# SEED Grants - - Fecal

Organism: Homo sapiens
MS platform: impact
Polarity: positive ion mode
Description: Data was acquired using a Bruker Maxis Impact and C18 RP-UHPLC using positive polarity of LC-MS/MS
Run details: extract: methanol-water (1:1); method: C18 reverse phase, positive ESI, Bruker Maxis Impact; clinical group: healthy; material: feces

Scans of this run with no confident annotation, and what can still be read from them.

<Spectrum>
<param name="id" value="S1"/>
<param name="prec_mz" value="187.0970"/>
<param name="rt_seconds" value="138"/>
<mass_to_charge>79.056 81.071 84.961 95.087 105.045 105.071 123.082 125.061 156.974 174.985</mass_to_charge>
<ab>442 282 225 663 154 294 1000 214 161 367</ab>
<label>"C6H7+" "C6H9+" "" "C7H11+" "" "C8H9+" "C8H11O+" "C7H9O2+" "" ""</label>
</Spectrum>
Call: Ion C9H15O4+, likely [M+H]+ of C9H14O4; structure open.

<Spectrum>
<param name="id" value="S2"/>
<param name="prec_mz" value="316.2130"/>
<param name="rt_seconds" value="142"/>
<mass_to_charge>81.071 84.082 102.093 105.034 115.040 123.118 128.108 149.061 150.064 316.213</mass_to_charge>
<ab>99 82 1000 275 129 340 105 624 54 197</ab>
<label>"C6H9+" "C5H10N+" "C5H12NO+" "C7H5O+" "C5H7O3+" "C9H15+" "C7H14NO+" "C9H9O2+" "" "C16H30NO5+ precursor"</label>
</Spectrum>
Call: Ion C16H30NO5+, likely [M+H]+ of C16H29NO5; structure open. Class: Fatty Acyls.
Candidates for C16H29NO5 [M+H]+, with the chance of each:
  21% COC(=O)CCC(=O)OCCN1C(C)(C)CC(O)CC1(C)C
  6% COC(=O)CCC(=O)OC1CC(C)(C)N(CCO)C(C)(C)C1 (in silico)
  73% none of these

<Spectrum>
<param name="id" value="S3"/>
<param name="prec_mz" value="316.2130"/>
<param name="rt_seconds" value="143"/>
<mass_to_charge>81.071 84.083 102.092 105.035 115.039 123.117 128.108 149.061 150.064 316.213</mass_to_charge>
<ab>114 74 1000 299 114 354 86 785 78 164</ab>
<label>"C6H9+" "C5H10N+" "C5H12NO+" "C7H5O+" "C5H7O3+" "C9H15+" "C7H14NO+" "C9H9O2+" "" "C16H30NO5+ precursor"</label>
</Spectrum>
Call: Ion C16H30NO5+, likely [M+H]+ of C16H29NO5; structure open.
Candidates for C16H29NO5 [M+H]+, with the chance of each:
  21% COC(=O)CCC(=O)OCCN1C(C)(C)CC(O)CC1(C)C
  6% COC(=O)CCC(=O)OC1CC(C)(C)N(CCO)C(C)(C)C1 (in silico)
  73% none of these

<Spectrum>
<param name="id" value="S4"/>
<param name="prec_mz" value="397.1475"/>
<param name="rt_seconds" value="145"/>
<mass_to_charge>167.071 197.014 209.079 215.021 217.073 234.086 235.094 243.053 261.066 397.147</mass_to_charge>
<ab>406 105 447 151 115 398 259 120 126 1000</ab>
<label>"C9H11O3+" "" "C9H14NaO4+" "C8H7O7+" "C9H13O6+" "" "C11H16NaO4+" "C10H11O7+" "" "C17H26NaO9+ precursor"</label>
</Spectrum>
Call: Ion C17H26NaO9+, likely [M+Na]+ of C17H26O9; structure open. A better scan would help confirm this.
Candidates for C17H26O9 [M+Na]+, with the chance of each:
  17% Dihydrosyringin, COc1cc(CCCO)cc(OC)c1OC1OC(CO)C(O)C(O)C1O
  83% none of these

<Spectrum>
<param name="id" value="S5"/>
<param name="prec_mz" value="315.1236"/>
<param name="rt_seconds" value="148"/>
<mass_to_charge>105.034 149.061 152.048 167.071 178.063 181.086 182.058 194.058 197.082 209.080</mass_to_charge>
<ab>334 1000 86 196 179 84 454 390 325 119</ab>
<label>"C7H5O+ benzoyl" "C9H9O2+ (*CCOC(=O)c1ccccc1)" "" "C9H11O3+ (*OCCOC(=O)c1ccccc1)" "" "C10H13O3+ (*COCCOC(=O)c1ccccc1)" "" "" "C10H13O4+" "C11H13O4+ (*OCCOCCOC(=O)c1ccccc1)"</label>
</Spectrum>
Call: [M+H]+ of C18H18O5, probably Diethylene glycol dibenzoate, O=C(OCCOCCOC(=O)c1ccccc1)c1ccccc1.
Candidates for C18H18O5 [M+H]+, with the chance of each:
  84% Diethylene glycol dibenzoate, O=C(OCCOCCOC(=O)c1ccccc1)c1ccccc1
  16% none of these

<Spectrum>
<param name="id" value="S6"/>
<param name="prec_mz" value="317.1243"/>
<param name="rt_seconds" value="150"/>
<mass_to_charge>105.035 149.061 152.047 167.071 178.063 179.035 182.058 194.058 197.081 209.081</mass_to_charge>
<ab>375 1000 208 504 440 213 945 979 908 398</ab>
<label>"C7H5O+" "C9H9O2+" "" "C9H11O3+" "" "" "" "" "C10H13O4+" "C11H13O4+"</label>
</Spectrum>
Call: Ion C14H21O8+, likely [M+H]+ of C14H20O8; structure open. A better scan would help confirm this.

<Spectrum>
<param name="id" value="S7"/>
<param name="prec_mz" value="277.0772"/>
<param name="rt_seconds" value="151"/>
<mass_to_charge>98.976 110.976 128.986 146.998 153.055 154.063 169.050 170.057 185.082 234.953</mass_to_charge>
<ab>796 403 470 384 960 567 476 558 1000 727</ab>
<label>"" "" "" "" "" "C6H8N3O2+" "C9H5N4+" "" "C10H9N4+" ""</label>
</Spectrum>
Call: Ion C12H13N4O2S+, likely [M+H]+ of C12H12N4O2S; structure open. A better scan would help confirm this.

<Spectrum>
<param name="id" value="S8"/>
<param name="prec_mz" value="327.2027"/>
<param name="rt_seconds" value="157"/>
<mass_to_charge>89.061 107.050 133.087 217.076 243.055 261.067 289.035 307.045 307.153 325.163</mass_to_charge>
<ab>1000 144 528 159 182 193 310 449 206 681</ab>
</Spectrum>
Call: [M+H]+ of C14H30O8, probably heptaethylene glycol, OCCOCCOCCOCCOCCOCCOCCO. Much of the strong signal is not assigned to this ion.

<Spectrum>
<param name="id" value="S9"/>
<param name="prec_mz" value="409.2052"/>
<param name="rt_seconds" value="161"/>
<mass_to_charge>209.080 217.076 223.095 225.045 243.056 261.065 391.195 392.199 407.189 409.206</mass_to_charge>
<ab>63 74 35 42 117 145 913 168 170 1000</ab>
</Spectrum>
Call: Losses from the precursor: H2O to 391.195.

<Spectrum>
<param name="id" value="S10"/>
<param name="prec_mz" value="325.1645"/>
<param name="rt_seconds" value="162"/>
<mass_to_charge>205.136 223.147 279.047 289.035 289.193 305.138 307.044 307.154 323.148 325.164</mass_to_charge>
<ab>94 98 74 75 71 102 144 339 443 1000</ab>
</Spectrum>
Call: Best ion formula, uncertain: C15H26NaO6+. This spectrum alone may not be enough to confirm it.

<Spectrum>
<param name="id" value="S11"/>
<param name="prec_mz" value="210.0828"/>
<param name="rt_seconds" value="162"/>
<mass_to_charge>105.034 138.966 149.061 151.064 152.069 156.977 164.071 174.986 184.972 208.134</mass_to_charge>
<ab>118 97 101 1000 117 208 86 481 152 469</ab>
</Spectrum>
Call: Unknown.

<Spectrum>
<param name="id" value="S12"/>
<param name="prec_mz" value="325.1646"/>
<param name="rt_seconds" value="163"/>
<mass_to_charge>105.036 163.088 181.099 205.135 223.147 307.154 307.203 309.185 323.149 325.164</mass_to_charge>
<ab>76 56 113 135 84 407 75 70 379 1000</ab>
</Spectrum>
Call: Best ion formula, uncertain: C15H26NaO6+. This spectrum alone may not be enough to confirm it.

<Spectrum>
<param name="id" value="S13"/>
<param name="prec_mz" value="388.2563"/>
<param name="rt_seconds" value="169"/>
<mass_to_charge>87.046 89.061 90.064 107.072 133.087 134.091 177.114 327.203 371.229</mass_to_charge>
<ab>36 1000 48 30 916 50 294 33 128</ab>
<label>"" "C4H9O2+ (*CCOCCO)" "" "" "C6H13O3+ (*CCOCCOCCO)" "" "C8H17O4+ (*CCOCCOCCOCCO)" "" "C16H35O9+"</label>
</Spectrum>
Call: [M+NH4]+ of C16H34O9, probably Octaethylene glycol, OCCOCCOCCOCCOCCOCCOCCOCCO.
Candidates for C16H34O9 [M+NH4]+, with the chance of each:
  89% Octaethylene glycol, OCCOCCOCCOCCOCCOCCOCCOCCO
  11% none of these

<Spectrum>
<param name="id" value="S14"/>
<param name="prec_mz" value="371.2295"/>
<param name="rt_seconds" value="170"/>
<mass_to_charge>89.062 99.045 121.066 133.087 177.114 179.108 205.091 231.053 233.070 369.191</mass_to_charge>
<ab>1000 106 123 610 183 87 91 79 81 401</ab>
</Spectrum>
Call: Best ion formula, uncertain: C16H35O9+. A better scan would help confirm this. Much of the strong signal is not assigned to this ion.

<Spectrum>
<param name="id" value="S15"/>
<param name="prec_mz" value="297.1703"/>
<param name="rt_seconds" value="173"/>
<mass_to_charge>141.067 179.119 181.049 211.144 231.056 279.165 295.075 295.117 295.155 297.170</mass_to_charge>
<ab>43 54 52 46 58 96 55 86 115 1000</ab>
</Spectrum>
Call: Unknown.
